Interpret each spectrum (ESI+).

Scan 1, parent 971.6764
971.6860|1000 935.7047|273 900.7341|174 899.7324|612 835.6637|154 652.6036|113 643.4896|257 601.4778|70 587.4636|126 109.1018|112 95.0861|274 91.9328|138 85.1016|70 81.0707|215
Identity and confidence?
Neutral losses: HCl to 935.7047. Small ions: 109.1018 C8H13+, 95.0861 C7H11+, 85.1016 C6H13+, 81.0707 C6H9+. Formula: undetermined. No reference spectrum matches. Observed at 867 s.

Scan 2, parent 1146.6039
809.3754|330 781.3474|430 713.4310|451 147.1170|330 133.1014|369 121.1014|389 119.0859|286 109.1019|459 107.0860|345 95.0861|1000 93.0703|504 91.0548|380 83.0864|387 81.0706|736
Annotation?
Small ions: 109.1019 C8H13+, 95.0861 C7H11+, 91.0548 C7H7+, 83.0864 C6H11+, 81.0706 C6H9+. Formula: undetermined. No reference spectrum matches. Observed at 867 s.

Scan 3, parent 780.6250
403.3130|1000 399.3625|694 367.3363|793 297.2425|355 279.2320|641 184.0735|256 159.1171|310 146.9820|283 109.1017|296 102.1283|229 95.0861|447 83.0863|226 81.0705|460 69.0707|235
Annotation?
Best ion formula, uncertain: C42H86NO11+. This spectrum alone may not be enough to confirm it. Observed at 868 s.
Assigned peaks: 69.0707 C5H9+ | 81.0705 C6H9+ | 83.0863 C6H11+ | 95.0861 C7H11+ | 109.1017 C8H13+ | 159.1171 C12H15+ | 279.2320 C18H31O2+ | 297.2425 C18H33O3+ | 367.3363 C27H43+ | 399.3625 C28H47O+

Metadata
Source: Homo sapiens
Acquired on: Q-Exactive
Preparation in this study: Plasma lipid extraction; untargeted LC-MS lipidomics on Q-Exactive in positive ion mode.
Material: plasma
Clinical group: early-stage lung cancer
Method: positive mode LC-MS, Q-Exactive
Dataset: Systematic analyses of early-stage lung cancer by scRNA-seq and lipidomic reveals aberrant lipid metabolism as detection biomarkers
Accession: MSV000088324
